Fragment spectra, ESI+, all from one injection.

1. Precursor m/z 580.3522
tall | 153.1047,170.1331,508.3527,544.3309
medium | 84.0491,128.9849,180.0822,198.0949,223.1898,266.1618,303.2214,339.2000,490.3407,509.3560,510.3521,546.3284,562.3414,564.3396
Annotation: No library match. No formula scored well. Losses from the precursor: H2O to 562.3414, 2 H2O to 544.3309. RT = 3.8 min

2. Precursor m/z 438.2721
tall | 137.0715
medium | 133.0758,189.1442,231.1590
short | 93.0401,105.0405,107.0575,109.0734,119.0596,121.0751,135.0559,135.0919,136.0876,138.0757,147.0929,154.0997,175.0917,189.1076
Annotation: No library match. No formula scored well. Low-mass fragments fit 137.0715 C7H9N2O+, 135.0919 C8H11N2+, 133.0758 C8H9N2+. RT = 3.5 min

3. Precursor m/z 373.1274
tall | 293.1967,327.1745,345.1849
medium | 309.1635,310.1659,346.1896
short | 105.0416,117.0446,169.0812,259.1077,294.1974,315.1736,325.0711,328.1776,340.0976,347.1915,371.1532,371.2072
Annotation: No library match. No formula scored well. Low-mass fragments fit 117.0446 C7H5N2+. RT = 2.4 min

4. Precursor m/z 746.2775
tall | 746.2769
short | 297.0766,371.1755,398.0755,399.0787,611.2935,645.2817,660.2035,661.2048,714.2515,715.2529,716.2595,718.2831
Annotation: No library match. No formula scored well. Losses from the precursor: CO to 718.2831, CH4O to 714.2515. RT = 3.2 min

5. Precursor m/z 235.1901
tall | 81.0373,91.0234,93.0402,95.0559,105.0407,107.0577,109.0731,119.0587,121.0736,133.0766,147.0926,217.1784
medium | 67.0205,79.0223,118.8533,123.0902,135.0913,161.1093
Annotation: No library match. No formula scored well. Losses from the precursor: H2O to 217.1784. Low-mass fragments fit 135.0913 C8H11N2+. RT = 2.4 min

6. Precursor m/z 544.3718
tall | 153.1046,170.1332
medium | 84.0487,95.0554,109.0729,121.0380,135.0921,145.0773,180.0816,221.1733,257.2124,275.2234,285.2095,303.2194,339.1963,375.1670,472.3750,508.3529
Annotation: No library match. No formula scored well. Low-mass fragments fit 135.0921 C8H11N2+. RT = 3.4 min

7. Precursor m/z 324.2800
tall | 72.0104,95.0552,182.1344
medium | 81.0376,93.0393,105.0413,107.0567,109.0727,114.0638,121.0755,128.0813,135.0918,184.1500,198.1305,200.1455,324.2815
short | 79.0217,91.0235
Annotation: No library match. No formula scored well. Low-mass fragments fit 121.0755 C7H9N2+. RT = 3.4 min

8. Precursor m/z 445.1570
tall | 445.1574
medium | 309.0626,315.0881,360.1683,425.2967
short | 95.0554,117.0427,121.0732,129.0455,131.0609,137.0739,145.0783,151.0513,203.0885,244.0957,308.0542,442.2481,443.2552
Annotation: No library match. No formula scored well. Low-mass fragments fit 131.0609 C8H7N2+. RT = 2.2 min

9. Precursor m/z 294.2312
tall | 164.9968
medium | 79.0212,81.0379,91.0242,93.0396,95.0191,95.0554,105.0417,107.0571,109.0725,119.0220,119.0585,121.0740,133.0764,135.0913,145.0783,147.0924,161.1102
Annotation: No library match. No formula scored well. Low-mass fragments fit 133.0764 C8H9N2+. RT = 1.5 min

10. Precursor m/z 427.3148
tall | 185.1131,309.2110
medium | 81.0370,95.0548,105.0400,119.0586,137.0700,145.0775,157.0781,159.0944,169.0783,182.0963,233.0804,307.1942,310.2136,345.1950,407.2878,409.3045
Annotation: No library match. No formula scored well. Losses from the precursor: H2O to 409.3045. RT = 2.1 min

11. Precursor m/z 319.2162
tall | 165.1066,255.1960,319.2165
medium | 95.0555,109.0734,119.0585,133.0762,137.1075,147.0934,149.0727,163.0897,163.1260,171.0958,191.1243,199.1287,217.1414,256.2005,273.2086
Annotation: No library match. No formula scored well. Low-mass fragments fit 137.1075 C8H13N2+, 133.0762 C8H9N2+. RT = 2.3 min

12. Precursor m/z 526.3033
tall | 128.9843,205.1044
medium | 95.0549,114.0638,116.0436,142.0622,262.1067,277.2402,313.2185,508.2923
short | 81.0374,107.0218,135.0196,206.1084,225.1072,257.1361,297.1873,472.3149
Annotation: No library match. No formula scored well. Losses from the precursor: H2O to 508.2923. RT = 2.8 min

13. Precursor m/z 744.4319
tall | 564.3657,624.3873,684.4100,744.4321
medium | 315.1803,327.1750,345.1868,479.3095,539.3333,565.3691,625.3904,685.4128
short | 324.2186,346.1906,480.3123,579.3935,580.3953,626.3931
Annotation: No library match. No formula scored well. Losses from the precursor: C2H4O2 to 684.4100, C6H12O6 to 564.3657. RT = 2.5 min

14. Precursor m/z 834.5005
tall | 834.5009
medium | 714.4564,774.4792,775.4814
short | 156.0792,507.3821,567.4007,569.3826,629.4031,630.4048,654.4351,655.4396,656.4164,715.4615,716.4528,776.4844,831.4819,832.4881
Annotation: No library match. No formula scored well. Losses from the precursor: C2H4O2 to 774.4792, C6H12O6 to 654.4351. RT = 1.6 min

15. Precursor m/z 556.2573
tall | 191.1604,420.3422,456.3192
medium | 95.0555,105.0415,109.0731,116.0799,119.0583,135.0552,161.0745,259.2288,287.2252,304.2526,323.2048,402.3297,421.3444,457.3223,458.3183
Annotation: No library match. No formula scored well. RT = 3.3 min

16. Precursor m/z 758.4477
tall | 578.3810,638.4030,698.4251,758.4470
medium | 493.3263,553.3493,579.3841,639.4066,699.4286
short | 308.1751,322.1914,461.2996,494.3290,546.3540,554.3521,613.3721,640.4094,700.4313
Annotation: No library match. No formula scored well. Losses from the precursor: C2H4O2 to 698.4251, C6H12O6 to 578.3810. RT = 3.0 min

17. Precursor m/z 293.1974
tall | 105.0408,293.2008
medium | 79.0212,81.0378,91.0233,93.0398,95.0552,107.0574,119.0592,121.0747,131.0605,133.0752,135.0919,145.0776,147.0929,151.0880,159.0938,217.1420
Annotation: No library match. No formula scored well. Low-mass fragments fit 135.0919 C8H11N2+, 131.0605 C8H7N2+. RT = 1.4 min

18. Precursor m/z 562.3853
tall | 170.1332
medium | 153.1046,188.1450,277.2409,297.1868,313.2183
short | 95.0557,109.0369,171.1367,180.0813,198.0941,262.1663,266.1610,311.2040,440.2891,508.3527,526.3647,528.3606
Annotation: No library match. No formula scored well. Losses from the precursor: 2 H2O to 526.3647, 3 H2O to 508.3527. RT = 2.9 min

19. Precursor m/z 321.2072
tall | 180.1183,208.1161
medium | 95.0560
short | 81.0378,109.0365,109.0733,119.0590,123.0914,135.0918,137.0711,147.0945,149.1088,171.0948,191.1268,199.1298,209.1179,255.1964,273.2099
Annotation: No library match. No formula scored well. Low-mass fragments fit 135.0918 C8H11N2+, 123.0914 C7H11N2+. RT = 2.8 min

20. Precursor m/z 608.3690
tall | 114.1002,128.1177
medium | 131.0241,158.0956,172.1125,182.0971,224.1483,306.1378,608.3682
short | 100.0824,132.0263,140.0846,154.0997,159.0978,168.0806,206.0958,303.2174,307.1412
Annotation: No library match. No formula scored well. Low-mass fragments fit 172.1125 C12H14N+, 128.1177 C6H14N3+. RT = 1.5 min

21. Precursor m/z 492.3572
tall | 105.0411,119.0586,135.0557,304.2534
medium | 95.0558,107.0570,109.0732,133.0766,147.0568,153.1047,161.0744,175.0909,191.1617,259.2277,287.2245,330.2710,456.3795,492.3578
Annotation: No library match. No formula scored well. Losses from the precursor: HCl to 456.3795. Low-mass fragments fit 133.0766 C8H9N2+. RT = 4.0 min

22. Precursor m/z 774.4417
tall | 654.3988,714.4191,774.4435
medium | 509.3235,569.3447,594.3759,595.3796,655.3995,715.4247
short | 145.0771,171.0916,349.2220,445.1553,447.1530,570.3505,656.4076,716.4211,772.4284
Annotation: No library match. No formula scored well. Losses from the precursor: C2H4O2 to 714.4191, C6H12O6 to 594.3759. Low-mass fragments fit 171.0916 C11H11N2+. RT = 2.1 min

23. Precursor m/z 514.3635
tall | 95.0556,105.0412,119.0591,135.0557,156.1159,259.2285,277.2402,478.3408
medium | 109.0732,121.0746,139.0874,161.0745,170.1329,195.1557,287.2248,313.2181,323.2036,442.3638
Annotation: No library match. No formula scored well. Losses from the precursor: 2 H2O to 478.3408. RT = 3.7 min

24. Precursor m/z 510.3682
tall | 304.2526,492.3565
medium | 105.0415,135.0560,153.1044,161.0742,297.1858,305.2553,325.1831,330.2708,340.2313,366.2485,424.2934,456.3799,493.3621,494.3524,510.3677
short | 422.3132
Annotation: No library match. No formula scored well. Losses from the precursor: H2O to 492.3565. RT = 4.2 min

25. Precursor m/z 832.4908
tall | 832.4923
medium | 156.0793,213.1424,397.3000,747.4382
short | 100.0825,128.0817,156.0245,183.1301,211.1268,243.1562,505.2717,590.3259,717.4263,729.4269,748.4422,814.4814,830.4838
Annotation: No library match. No formula scored well. Low-mass fragments fit 128.0817 C5H10N3O+. RT = 1.2 min

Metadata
Organism or sample type: Moorena bouillonii
Acquired on: impact HD
This injection: material: cyanobacterial biomass; shrimp association: nonshrimp; extract: dichloromethane-methanol (2:1); latitude and longitude as deposited: 13.44 N, 144.64 E; setting: Guam
Dataset: Moorena bouillonii extracts
Tags: Cyanobacterium, Moorena bouillonii
Accession: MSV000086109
